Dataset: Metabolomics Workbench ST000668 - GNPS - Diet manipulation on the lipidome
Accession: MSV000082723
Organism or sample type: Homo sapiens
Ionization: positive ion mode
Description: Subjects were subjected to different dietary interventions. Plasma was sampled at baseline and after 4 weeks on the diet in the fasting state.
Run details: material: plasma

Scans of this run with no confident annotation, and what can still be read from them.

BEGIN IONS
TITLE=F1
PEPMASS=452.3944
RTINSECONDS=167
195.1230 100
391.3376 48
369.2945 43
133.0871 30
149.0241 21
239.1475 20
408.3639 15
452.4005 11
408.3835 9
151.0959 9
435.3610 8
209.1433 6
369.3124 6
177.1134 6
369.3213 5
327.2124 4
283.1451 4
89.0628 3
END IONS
Ion formula probably C24H54NO6+. This ion alone may not settle the call.

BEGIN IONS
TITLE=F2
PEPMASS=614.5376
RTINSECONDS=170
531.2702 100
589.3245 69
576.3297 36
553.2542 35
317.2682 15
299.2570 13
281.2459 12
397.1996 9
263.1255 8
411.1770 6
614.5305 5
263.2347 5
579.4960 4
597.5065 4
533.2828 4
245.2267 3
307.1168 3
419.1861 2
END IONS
Ion formula probably C36H72NO6+. This scan alone may not settle the call. Some main peaks are unassigned, so the spectrum may be mixed.

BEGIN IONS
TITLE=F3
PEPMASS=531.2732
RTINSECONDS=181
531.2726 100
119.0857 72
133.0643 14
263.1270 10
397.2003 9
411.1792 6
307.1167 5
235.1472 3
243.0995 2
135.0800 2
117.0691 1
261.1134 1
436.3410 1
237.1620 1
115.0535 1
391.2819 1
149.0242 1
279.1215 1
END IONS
Ion formula probably C33H39O6+. This ion alone may not settle the call.

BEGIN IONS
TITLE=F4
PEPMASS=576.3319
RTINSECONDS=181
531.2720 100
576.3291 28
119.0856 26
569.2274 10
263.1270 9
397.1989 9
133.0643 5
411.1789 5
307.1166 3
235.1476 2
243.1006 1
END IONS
Candidate ion formulas, none certain: C35H46NO6+, score 0.19. Fragments with one fitting formula: 119.0856 C9H11+.

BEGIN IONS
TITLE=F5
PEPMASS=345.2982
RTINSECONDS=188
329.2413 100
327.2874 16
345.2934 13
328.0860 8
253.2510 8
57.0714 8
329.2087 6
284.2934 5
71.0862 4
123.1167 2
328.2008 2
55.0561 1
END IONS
Composition C20H41O4+; not identified further. Some main peaks are unassigned, so the spectrum may be mixed.

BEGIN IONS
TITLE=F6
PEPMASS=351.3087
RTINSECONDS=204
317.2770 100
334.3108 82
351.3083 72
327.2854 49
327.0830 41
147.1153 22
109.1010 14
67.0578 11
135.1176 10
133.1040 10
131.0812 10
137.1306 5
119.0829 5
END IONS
Fragments with one fitting formula: 135.1176 C10H15+, 131.0812 C5H11N2O2+, 109.1010 C8H13+.

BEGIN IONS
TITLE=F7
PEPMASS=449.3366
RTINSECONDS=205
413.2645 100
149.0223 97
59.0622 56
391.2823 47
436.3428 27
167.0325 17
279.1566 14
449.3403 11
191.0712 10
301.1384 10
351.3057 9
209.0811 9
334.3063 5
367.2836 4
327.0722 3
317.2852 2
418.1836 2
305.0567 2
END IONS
Composition C26H45N2O4+; not identified further. This ion alone may not settle the call.

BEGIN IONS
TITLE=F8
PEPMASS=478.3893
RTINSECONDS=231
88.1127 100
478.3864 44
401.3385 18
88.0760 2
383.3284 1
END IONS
Fragments: 401.3385 C27H45O2+, 88.1127 C5H14N+. Ion formula probably C29H52NO4+. Class: Steroids and steroid derivatives.

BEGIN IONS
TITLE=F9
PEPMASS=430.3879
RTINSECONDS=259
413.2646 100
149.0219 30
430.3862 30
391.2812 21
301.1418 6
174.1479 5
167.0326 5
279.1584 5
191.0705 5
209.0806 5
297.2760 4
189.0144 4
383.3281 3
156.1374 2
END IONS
Composition C25H52NO4+; not identified further. This scan alone may not settle the call. Some main peaks are unassigned, so the spectrum may be mixed.

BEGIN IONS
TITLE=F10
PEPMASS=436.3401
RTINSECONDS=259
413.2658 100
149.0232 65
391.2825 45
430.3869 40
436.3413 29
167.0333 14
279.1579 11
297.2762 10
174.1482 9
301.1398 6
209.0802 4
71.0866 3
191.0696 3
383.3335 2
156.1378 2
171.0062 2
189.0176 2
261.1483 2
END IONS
Ion formula probably C26H46NO4+. This scan alone may not settle the call.

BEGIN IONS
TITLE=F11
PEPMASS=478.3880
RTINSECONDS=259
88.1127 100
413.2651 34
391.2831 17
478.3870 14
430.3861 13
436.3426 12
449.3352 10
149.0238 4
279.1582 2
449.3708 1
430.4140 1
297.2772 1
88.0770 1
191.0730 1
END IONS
Ion formula probably C29H52NO4+. This spectrum alone may not be enough to confirm it.

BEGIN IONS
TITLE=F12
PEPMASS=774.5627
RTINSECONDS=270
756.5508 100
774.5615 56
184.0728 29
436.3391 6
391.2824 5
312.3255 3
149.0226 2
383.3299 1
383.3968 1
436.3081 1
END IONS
Tentatively the lipid PC 34:2;O (C42H80NO9P, [M+H]+). This scan alone may not settle the call.

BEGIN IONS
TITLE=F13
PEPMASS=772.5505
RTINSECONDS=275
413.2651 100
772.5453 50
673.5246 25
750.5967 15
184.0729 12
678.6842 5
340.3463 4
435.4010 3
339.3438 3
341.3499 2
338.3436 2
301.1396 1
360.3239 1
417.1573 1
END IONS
Tentatively the lipid PC 34:3;O (C42H78NO9P, [M+H]+). This scan alone may not settle the call.

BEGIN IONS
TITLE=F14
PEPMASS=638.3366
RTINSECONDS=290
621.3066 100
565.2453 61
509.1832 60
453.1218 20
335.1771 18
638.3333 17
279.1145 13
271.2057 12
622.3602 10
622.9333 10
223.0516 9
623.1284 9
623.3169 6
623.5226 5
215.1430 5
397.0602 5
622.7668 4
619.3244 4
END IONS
Ion formula probably C33H54NO7P2+.
Possible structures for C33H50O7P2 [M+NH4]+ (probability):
CC(C)(C)c1ccc(OP2OCC3(CO2)COP(=O)(Oc2ccc(C(C)(C)C)cc2C(C)(C)C)OC3)c(C(C)(C)C)c1 39%
not listed 61%

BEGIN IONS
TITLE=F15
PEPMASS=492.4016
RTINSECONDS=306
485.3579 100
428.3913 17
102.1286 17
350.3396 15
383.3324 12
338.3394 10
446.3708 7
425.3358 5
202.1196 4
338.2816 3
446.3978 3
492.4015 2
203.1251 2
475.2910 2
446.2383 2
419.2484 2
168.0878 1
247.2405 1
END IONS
Ion formula probably C30H54NO4+. This scan alone may not settle the call. Some main peaks are unassigned, so the spectrum may be mixed.
